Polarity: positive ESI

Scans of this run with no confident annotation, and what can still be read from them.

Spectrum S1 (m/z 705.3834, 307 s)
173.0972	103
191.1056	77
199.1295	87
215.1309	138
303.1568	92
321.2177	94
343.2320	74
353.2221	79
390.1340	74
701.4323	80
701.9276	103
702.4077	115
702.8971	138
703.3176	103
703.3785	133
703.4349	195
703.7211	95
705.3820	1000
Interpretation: Tentative composition C36H58NaO12+. A better scan would help confirm this.

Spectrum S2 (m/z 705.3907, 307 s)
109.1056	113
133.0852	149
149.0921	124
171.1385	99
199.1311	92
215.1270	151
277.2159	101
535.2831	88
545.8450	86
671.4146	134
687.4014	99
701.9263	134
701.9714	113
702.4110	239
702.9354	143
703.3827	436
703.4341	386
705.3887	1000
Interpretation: Low-mass fragments fit 149.0921 C5H13N2O3+.

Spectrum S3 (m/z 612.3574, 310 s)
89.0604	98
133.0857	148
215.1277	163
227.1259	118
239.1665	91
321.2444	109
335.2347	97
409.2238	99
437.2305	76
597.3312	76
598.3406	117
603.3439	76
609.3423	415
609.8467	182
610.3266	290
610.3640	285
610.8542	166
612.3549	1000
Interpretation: Not annotated.

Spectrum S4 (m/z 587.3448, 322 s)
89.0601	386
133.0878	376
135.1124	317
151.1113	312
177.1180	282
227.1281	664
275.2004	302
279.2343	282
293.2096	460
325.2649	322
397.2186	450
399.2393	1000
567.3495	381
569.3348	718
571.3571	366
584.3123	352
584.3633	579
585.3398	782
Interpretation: Tentative composition C30H51O11+. A better scan would help confirm this.

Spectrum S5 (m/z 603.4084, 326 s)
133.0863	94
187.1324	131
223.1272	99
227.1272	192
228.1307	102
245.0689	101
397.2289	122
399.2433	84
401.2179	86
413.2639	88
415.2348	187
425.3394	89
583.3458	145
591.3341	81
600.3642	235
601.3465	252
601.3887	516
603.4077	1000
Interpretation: Unassigned.

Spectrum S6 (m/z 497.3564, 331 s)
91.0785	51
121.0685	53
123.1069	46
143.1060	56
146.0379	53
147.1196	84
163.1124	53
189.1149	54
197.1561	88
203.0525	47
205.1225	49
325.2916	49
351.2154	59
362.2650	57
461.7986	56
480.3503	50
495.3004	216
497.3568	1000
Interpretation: Unassigned.

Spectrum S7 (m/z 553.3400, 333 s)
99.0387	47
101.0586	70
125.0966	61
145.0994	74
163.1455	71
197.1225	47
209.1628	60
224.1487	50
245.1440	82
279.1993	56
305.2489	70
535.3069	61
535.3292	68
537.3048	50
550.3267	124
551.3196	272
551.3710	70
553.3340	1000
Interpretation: Precursor loses H2O to 535.3292. Low-mass fragments fit 125.0966 C8H13O+.

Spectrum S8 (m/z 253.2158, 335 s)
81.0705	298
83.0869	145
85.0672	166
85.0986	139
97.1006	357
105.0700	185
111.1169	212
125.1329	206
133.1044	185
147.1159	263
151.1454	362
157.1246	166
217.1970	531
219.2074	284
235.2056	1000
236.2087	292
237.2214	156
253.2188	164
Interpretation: Composition C16H29O2+; not identified further.

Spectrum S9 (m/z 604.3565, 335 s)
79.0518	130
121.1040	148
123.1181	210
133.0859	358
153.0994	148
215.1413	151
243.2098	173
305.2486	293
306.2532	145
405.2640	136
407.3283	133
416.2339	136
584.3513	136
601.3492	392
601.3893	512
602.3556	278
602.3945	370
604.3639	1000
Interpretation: Precursor loses HF to 584.3513.

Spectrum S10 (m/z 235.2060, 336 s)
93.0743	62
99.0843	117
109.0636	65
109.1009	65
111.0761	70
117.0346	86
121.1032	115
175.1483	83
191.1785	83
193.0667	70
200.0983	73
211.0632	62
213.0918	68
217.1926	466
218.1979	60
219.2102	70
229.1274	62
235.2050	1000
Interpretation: Tentative composition C16H27O+.

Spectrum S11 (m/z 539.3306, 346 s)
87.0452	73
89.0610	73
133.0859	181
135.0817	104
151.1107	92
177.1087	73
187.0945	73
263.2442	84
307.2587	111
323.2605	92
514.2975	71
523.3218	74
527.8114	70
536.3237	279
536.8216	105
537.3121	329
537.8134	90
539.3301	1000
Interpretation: No annotation.

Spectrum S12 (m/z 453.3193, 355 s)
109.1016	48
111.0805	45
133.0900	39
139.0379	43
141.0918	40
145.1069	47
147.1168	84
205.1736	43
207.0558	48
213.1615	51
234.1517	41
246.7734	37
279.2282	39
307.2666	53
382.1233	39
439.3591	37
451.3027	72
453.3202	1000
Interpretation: Tentative composition C24H46NaO6+. A better scan would help confirm this.

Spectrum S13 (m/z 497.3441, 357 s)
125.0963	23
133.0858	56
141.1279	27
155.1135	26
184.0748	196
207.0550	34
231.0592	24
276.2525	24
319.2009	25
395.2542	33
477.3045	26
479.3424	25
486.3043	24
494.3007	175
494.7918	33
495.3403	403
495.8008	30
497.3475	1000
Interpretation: Low-mass fragments fit 141.1279 C9H17O+, 125.0963 C8H13O+.

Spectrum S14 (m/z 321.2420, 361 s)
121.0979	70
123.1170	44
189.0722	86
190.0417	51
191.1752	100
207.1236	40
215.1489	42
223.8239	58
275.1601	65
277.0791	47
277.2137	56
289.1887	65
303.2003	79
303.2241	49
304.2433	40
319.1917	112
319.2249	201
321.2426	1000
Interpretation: Tentative composition C20H33O3+.

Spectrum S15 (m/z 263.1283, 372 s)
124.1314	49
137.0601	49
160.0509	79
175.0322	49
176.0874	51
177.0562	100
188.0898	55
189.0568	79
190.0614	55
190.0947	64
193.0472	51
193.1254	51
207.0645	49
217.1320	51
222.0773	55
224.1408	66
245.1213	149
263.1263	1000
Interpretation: Tentative composition C15H19O4+.

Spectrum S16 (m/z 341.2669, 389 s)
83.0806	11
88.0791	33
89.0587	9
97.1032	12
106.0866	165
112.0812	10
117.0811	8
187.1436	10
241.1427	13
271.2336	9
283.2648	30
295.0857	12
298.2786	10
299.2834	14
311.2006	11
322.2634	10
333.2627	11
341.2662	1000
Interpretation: Tentative composition C18H38NaO4+. This ion alone may not settle the call.

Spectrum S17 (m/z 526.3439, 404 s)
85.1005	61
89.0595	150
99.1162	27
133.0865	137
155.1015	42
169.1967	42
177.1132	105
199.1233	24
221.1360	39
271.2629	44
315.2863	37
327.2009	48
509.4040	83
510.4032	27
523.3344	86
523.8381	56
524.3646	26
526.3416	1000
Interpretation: Low-mass fragments fit 99.1162 C7H15+, 89.0595 C4H9O2+, 85.1005 C6H13+. Possible markers: 89.0595 (polyethylene glycol unit).

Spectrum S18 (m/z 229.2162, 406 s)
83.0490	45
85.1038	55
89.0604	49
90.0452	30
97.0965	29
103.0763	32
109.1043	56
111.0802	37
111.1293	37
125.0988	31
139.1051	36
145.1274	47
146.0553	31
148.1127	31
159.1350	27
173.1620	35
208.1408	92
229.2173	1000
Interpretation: No confident match or formula.

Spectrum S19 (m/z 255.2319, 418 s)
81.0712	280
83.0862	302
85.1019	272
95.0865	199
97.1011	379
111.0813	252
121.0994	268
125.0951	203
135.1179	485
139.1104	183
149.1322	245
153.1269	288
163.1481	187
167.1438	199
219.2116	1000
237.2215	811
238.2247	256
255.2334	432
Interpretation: Composition C16H31O2+; not identified further. A better scan would help confirm this.

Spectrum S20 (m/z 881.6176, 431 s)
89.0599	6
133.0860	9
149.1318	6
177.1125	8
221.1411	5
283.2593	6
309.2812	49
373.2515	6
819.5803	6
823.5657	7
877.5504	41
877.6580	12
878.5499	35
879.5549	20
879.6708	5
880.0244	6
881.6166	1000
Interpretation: Low-mass fragments fit 149.1318 C11H17+, 89.0599 C4H9O2+.

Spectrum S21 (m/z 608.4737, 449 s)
89.0610	49
133.0865	43
177.1106	29
283.2640	55
309.1987	26
309.2794	1000 (C20H37O2+)
310.2816	216
311.2942	187 (C20H39O2+)
312.2942	37
547.4229	32
591.4471	133 (C32H63O9+ loss of NH3)
592.4520	84
605.3523	35
605.3974	80
605.8706	26
606.3954	223
606.8957	220
608.4729	323 (C32H66NO9+ precursor)
Interpretation: Tentative composition C32H66NO9+. This ion alone may not settle the call.

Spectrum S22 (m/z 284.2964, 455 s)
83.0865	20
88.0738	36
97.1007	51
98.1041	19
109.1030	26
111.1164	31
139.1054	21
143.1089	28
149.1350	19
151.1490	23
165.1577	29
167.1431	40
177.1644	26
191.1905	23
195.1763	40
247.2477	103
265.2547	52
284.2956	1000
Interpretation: No annotation.

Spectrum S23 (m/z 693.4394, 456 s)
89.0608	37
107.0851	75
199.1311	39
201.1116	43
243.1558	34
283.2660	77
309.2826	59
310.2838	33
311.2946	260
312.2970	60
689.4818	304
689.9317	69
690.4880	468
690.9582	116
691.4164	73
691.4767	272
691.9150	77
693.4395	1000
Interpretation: Low-mass fragments fit 107.0851 C8H11+.

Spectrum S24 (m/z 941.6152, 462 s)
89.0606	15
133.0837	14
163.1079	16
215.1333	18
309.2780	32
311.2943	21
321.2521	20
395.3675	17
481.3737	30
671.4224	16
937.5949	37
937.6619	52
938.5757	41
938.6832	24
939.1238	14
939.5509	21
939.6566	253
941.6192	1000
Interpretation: Tentative composition C46H94KO16+. This ion alone may not settle the call.

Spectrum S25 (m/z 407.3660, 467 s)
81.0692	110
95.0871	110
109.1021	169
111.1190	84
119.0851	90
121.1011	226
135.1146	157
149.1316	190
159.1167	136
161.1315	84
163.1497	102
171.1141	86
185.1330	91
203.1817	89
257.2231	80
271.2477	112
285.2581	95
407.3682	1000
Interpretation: Tentative composition C30H47+. A better scan would help confirm this.
